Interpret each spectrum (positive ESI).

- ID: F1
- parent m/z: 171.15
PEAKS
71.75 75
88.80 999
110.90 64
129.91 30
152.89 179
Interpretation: Tentative composition C9H19N2O+. The call may need more than this one scan. Retention time: 751 s. Collision energy 35.

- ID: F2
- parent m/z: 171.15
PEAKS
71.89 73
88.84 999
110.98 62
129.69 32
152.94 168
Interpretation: Tentative composition C9H19N2O+. The call may need more than this one scan. Retention time: 752 s. Collision energy 35.

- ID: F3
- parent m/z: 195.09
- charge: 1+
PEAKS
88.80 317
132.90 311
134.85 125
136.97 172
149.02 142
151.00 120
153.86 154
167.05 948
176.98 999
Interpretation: Tentative composition C8H11N4O2+. The call may need more than this one scan. Retention time: 753 s. Collision energy 35.

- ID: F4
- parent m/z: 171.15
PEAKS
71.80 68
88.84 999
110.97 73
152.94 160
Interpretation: Tentative composition C9H19N2O+. The call may need more than this one scan. Retention time: 754 s. Collision energy 35.

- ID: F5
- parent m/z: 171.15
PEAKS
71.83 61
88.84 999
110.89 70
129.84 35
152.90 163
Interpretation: Tentative composition C9H19N2O+. The call may need more than this one scan. Retention time: 758 s. Collision energy 35.

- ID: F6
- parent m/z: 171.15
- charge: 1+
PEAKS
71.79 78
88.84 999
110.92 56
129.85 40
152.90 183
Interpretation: Tentative composition C9H19N2O+. The call may need more than this one scan. Retention time: 762 s. Collision energy 35.

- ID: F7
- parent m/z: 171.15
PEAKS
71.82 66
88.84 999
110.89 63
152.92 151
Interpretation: Tentative composition C9H19N2O+. The call may need more than this one scan. Retention time: 766 s. Collision energy 35.

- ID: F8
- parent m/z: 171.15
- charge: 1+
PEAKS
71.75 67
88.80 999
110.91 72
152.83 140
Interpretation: Tentative composition C9H19N2O+. The call may need more than this one scan. Retention time: 768 s. Collision energy 35.

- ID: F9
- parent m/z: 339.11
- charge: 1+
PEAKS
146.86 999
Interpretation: Tentative composition C16H19O8+. The call may need more than this one scan. Retention time: 770 s. Collision energy 35.

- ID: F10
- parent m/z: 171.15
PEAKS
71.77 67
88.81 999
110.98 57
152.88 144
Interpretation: Tentative composition C9H19N2O+. The call may need more than this one scan. Retention time: 770 s. Collision energy 35.

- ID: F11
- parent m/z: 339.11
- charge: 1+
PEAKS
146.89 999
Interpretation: Tentative composition C16H19O8+. The call may need more than this one scan. Retention time: 771 s. Collision energy 35.

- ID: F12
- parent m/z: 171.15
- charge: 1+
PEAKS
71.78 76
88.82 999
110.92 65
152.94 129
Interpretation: Tentative composition C9H19N2O+. The call may need more than this one scan. Retention time: 772 s. Collision energy 35.

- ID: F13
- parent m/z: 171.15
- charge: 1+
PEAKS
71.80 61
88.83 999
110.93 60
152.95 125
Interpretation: Tentative composition C9H19N2O+. The call may need more than this one scan. Retention time: 773 s. Collision energy 35.

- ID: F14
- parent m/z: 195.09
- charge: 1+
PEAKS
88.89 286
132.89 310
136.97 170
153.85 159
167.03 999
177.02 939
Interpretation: Tentative composition C8H11N4O2+. The call may need more than this one scan. Retention time: 774 s. Collision energy 35.

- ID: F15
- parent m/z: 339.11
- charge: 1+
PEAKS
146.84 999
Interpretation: Tentative composition C16H19O8+. The call may need more than this one scan. Retention time: 775 s. Collision energy 35.

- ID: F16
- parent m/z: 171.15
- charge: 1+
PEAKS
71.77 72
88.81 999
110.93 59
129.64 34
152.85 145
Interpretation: Tentative composition C9H19N2O+. The call may need more than this one scan. Retention time: 776 s. Collision energy 35.

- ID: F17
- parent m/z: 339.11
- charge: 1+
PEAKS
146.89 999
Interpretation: Tentative composition C16H19O8+. The call may need more than this one scan. Retention time: 776 s. Collision energy 35.

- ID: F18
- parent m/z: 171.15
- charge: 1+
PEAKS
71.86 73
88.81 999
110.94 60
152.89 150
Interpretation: Tentative composition C9H19N2O+. The call may need more than this one scan. Retention time: 778 s. Collision energy 35.

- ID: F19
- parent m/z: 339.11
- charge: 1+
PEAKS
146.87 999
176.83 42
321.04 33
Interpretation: Tentative composition C16H19O8+. The call may need more than this one scan. Retention time: 779 s. Collision energy 35.

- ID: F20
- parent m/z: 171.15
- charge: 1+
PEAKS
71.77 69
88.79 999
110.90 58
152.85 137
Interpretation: Tentative composition C9H19N2O+. The call may need more than this one scan. Retention time: 779 s. Collision energy 35.

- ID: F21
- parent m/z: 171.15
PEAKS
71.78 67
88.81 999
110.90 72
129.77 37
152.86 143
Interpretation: Tentative composition C9H19N2O+. The call may need more than this one scan. Retention time: 781 s. Collision energy 35.

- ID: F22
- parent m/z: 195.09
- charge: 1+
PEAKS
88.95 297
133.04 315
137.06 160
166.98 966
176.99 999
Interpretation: Tentative composition C8H11N4O2+. The call may need more than this one scan. Retention time: 781 s. Collision energy 35.

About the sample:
Source given for the study: Solanum lycopersicum
Acquired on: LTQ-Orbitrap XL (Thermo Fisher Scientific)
This injection: isolate: KTP001; tissue: fruit; organism: Solanum lycopersicum; dev stage: stage 2 fruit
Dataset: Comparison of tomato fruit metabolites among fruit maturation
